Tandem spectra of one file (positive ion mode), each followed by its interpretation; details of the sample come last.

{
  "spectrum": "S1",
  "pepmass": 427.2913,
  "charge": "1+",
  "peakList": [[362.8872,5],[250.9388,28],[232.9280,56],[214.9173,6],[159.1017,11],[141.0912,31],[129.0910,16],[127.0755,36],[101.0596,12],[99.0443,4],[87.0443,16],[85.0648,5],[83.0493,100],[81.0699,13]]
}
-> By mass alone: 159.1017 C8H15O3+, 141.0912 C8H13O2+, 129.0910 C7H13O2+, 127.0755 C7H11O2+, 87.0443 C4H7O2+, 85.0648 C5H9O+, 83.0493 C5H7O+, 81.0699 C6H9+. RT = 13.2 min

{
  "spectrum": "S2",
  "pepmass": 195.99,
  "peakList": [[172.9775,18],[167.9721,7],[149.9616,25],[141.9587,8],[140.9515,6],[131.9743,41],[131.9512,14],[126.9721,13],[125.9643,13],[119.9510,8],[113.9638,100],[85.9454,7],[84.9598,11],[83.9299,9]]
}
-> Reads as inorganic or metal-containing ion. (p = 0.80). RT = 13.2 min

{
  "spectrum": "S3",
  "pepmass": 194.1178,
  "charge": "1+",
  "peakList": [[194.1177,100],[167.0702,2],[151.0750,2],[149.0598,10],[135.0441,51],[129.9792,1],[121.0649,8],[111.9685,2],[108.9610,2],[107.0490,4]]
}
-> By mass alone: 121.0649 C8H9O+. RT = 13.2 min

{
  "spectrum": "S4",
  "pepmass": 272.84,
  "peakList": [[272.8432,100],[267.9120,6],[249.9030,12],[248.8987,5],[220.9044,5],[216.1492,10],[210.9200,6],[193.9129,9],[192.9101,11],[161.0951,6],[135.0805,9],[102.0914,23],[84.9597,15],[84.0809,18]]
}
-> Reads as inorganic or metal-containing ion. (p = 0.80). RT = 13.2 min

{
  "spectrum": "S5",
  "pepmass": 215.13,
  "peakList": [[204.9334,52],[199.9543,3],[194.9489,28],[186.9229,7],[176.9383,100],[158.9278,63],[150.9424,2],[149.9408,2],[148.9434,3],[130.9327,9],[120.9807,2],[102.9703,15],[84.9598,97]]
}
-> Reads as inorganic or metal-containing ion. (p = 0.80). RT = 13.2 min

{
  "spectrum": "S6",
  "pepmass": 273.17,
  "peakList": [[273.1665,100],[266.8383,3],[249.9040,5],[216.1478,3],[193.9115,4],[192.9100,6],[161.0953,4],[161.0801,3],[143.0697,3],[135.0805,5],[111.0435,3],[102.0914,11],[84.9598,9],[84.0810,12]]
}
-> By mass alone: 102.0914 C5H12NO+, 84.0810 C5H10N+. Commonly read as 84.0810 (lysine or pipecolate immonium), though other structures fit. RT = 13.2 min

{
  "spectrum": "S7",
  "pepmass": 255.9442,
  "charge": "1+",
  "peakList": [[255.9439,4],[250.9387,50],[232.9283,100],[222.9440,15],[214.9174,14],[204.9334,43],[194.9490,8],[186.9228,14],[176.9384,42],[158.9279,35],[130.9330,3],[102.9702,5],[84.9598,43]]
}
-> Reads as inorganic or metal-containing ion. (p = 0.80). RT = 13.2 min

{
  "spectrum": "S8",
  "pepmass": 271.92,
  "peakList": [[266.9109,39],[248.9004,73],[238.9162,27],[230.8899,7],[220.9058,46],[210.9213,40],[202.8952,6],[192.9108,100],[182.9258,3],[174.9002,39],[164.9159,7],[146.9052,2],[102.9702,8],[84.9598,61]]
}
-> Reads as inorganic or metal-containing ion. (p = 0.80). RT = 13.2 min

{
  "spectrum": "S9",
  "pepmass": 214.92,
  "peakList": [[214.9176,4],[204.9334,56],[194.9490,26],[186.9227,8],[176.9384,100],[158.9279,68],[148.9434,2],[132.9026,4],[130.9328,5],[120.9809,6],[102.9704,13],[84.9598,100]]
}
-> Reads as inorganic or metal-containing ion. (p = 0.80). RT = 13.2 min

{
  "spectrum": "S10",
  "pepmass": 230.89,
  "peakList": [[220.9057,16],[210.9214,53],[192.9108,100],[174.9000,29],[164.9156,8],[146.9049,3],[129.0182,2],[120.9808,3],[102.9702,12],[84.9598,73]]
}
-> Reads as inorganic or metal-containing ion. (p = 0.80). RT = 13.2 min

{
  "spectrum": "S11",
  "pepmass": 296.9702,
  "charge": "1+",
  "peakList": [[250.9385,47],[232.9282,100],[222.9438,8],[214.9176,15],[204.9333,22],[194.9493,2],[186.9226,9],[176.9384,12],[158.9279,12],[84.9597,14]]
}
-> Reads as inorganic or metal-containing ion. (p = 0.80). RT = 13.2 min

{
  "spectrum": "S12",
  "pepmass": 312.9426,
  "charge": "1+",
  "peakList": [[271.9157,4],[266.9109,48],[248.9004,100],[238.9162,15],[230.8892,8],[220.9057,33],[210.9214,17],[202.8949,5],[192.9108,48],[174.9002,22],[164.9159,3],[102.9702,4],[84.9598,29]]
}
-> Reads as inorganic or metal-containing ion. (p = 0.80). RT = 13.2 min

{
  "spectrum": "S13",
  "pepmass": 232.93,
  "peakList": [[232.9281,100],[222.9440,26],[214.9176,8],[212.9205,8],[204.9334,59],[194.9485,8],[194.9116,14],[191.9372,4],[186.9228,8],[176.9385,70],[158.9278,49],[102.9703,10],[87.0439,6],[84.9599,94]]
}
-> Reads as inorganic or metal-containing ion. (p = 0.80). RT = 13.2 min

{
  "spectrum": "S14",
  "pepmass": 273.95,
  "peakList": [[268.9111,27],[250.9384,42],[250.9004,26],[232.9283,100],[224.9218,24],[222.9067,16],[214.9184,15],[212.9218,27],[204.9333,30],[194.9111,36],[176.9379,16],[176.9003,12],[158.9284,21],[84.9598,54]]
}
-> Reads as inorganic or metal-containing ion. (p = 0.80). RT = 13.2 min

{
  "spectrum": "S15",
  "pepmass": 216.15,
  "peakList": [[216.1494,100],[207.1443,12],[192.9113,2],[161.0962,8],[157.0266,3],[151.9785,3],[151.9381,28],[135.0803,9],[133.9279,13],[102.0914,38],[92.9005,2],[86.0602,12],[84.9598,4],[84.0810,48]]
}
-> By mass alone: 84.0810 C5H10N+. Commonly read as 84.0810 (lysine or pipecolate immonium), though other structures fit. RT = 13.2 min

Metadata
Source given for the study: environmental samples
Instrument: Q Exactive
Preparation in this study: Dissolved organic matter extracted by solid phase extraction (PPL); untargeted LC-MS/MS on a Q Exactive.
Extract: solid phase extraction PPL
Material: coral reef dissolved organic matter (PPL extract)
Setting: coral reef incubation experiment
Study: Coral reef DOM - REACTOME Hawaii 2017
MassIVE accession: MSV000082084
